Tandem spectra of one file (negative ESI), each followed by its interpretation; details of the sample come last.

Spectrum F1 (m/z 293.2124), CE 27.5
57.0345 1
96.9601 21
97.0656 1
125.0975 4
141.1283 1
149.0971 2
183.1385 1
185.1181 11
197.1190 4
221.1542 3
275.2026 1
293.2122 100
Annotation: The ion is C18H29O3-. Estimated probability 0.97.
Peaks: 57.0345 = C3H5O- | 97.0656 = C6H9O- | 125.0975 = C8H13O- | 141.1283 = C9H17O- | 149.0971 = C10H13O- | 183.1385 = C11H19O2- | 185.1181 = C10H17O3- | 197.1190 = C11H17O3- | 221.1542 = C14H21O2- | 275.2026 = C18H27O2- | 293.2122 = C18H29O3- precursor

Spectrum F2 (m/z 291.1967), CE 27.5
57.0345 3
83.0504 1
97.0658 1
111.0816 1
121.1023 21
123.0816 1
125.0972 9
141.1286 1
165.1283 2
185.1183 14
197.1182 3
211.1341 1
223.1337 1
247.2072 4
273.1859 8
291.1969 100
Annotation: Likely the lipid FA 18:4;O (C18H28O3, [M-H]-). Estimated probability 0.81.
Peaks: 57.0345 = C3H5O- | 83.0504 = C5H7O- | 97.0658 = C6H9O- | 111.0816 = C7H11O- | 121.1023 = C9H13- | 123.0816 = C8H11O- | 125.0972 = C8H13O- | 141.1286 = C9H17O- | 165.1283 = C11H17O- | 185.1183 = C10H17O3- | 197.1182 = C11H17O3- | 211.1341 = C12H19O3- | 223.1337 = C13H19O3- | 247.2072 = C17H27O- | 273.1859 = C18H25O2- | 291.1969 = C18H27O3- precursor

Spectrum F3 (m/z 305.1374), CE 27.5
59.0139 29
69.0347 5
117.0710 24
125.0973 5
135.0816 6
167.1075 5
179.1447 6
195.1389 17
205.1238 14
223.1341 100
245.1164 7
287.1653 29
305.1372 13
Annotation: Fragments with one fitting formula: 135.0816 C9H11O-, 125.0973 C8H13O-, 117.0710 C9H9-, 69.0347 C4H5O-, 59.0139 C2H3O2-.

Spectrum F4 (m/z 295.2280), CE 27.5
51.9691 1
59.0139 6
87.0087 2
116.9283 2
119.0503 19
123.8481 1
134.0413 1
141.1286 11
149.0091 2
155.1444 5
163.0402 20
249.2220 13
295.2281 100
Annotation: The ion is C18H31O3-. Likely class: Fatty Acyls. Estimated probability 1.00.
Peaks: 59.0139 = C2H3O2- | 87.0087 = C3H3O3- | 119.0503 = C8H7O- | 141.1286 = C9H17O- | 155.1444 = C10H19O- | 249.2220 = C17H29O- | 295.2281 = C18H31O3- precursor

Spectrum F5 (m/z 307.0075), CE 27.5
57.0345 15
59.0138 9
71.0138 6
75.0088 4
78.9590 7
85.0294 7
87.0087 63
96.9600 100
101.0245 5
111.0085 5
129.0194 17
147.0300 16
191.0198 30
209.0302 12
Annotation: Neutral losses: H3PO4 to 209.0302. Fragments with one fitting formula: 147.0300 C5H7O5-, 129.0194 C5H5O4-, 87.0087 C3H3O3-, 85.0294 C4H5O2-, 71.0138 C3H3O2-, 59.0138 C2H3O2-, 57.0345 C3H5O-.

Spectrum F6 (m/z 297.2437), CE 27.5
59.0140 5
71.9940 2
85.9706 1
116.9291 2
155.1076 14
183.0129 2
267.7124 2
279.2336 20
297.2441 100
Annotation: Tentatively FA 18:1+1O, CCCCCCCCC1OC1CCCCCCCC(=O)O (C18H34O3, [M-H]-). Likely class: Fatty Acyls. Estimated probability 0.63.
Peaks: 59.0140 = C2H3O2- | 155.1076 = C9H15O2- | 279.2336 = C18H31O2- | 297.2441 = C18H33O3- precursor
Ranked candidates for C18H34O3 [M-H]-: 63% FA 18:1+1O, CCCCCCCCC1OC1CCCCCCCC(=O)O | 8% 8-(4-heptyloxetan-2-yl)octanoic acid, CCCCCCCC1CC(CCCCCCCC(=O)O)O1 | 29% none of these

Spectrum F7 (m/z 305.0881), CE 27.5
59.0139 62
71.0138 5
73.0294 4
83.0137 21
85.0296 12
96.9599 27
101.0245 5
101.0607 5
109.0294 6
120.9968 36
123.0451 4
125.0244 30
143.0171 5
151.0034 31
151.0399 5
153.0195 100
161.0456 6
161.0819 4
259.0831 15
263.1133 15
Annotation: Best ion formula, uncertain: C12H17O9-. Estimated probability 0.83.
Peaks: 59.0139 = C2H3O2- | 71.0138 = C3H3O2- | 73.0294 = C3H5O2- | 83.0137 = C4H3O2- | 85.0296 = C4H5O2- | 101.0245 = C4H5O3- | 101.0607 = C5H9O2- | 109.0294 = C6H5O2- | 123.0451 = C7H7O2- | 125.0244 = C6H5O3- | 151.0399 = C8H7O3- | 153.0195 = C7H5O4- | 161.0456 = C6H9O5- | 161.0819 = C7H13O4- | 259.0831 = C11H15O7-

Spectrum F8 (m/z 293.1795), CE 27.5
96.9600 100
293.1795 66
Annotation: Tentatively Myristyl sulfate, CCCCCCCCCCCCCCOS(=O)(=O)O or a related isomer (C14H30O4S, [M-H]-). Likely class: Organic sulfuric acids and derivatives. Estimated probability 0.50.
Peaks: 96.9600 = HO4S- | 293.1795 = C14H29O4S- precursor
Ranked candidates for C14H30O4S [M-H]-: 50% Myristyl sulfate, CCCCCCCCCCCCCCOS(=O)(=O)O | 11% sodium-tetradecyl-sulfate, CCCCC(CC)CCC(CC(C)C)OS(=O)(=O)O | 39% none of these

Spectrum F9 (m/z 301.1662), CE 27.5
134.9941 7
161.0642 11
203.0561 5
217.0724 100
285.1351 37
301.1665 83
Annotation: Tentative formulas, best first: C15H25O6- 0.67. Top candidate: [M-H]- of C15H26O6. If C15H25O6-: fragment formulas: 285.1351 C14H21O6-, 217.0724 C9H13O6-, 203.0561 C8H11O6-, 134.9941 C3H3O6-.

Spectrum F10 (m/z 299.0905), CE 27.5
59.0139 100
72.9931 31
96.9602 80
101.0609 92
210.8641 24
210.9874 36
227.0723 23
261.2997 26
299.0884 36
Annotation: Fragments with one fitting formula: 101.0609 C5H9O2-, 72.9931 C2HO3-, 59.0139 C2H3O2-.

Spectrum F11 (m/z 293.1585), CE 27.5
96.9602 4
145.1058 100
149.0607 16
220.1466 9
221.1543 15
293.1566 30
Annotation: Tentative formulas, best first: C17H25O2S- 0.62. Top candidate: [M-H]- of C17H26O2S. If C17H25O2S-: fragment formulas: 221.1543 C14H21O2-, 149.0607 C9H9O2-, 145.1058 C8H17S-.

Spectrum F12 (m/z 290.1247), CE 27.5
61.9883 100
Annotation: Best ion formula, uncertain: C12H20NO7-. Estimated probability 0.82.

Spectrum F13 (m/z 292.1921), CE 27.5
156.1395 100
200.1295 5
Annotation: Likely Nonivamide, CCCCCCCCC(=O)NCc1ccc(O)c(OC)c1 (C17H27NO3, [M-H]-). Likely class: Phenols. Estimated probability 0.73.
Peaks: 156.1395 = C9H18NO- | 200.1295 = C10H18NO3-
Ranked candidates for C17H27NO3 [M-H]-: 73% Nonivamide, CCCCCCCCC(=O)NCc1ccc(O)c(OC)c1 | 16% Nordihydrocapsaicin, COc1cc(CNC(=O)CCCCCC(C)C)ccc1O | 11% none of these

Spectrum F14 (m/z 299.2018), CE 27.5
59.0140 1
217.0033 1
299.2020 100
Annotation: Best ion formula, uncertain: C20H27O2-.

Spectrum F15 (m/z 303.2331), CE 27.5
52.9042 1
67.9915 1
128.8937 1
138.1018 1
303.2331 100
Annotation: Best ion formula, uncertain: C20H31O2-.

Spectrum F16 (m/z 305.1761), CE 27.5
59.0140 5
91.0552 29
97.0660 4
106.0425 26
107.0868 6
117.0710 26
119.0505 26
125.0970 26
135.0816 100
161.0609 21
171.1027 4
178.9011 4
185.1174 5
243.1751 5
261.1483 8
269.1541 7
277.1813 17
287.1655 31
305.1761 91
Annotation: Tentatively CC=C1C(=O)C=CC1CCC(=O)CCCCCCCC(=O)O or a related isomer (C18H26O4, [M-H]-). Estimated probability 0.50.
Peaks: 59.0140 = C2H3O2- | 91.0552 = C7H7- | 97.0660 = C6H9O- | 106.0425 = C7H6O-• | 107.0868 = C8H11- | 117.0710 = C9H9- | 119.0505 = C8H7O- | 125.0970 = C8H13O- | 135.0816 = C9H11O- | 161.0609 = C10H9O2- | 171.1027 = C9H15O3- | 243.1751 = C17H23O- | 269.1541 = C18H21O2- | 277.1813 = C17H25O3- | 287.1655 = C18H23O3- | 305.1761 = C18H25O4- precursor
Ranked candidates for C18H26O4 [M-H]-: 15% CC=C1C(=O)C=CC1CCC(=O)CCCCCCCC(=O)O | 85% none of these

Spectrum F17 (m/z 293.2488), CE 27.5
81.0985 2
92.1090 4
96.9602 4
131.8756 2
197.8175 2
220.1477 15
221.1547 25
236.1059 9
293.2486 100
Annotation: Best ion formula, uncertain: C19H33O2-.

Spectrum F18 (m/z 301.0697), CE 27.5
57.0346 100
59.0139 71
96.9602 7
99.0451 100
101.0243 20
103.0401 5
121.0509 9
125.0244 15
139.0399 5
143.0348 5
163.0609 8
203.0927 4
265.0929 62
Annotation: Tentative formulas, best first: C9H18O9P- 0.77; C10H18ClO8- 0.08. If C9H18O9P-: fragments: 203.0927 C9H15O5-, 163.0609 C6H11O5-, 143.0348 C6H7O4-, 139.0399 C7H7O3-, 125.0244 C6H5O3-, 121.0509 C4H9O4-, 103.0401 C4H7O3-, 101.0243 C4H5O3-, 99.0451 C5H7O2-, 59.0139 C2H3O2-, 57.0346 C3H5O-.

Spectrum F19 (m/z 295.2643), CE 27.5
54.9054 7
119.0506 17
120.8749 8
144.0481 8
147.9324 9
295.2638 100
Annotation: The ion is C19H35O2-.

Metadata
Organism listed for the study: Alsophila spinulosa
Acquired on: Q Exactive
Study: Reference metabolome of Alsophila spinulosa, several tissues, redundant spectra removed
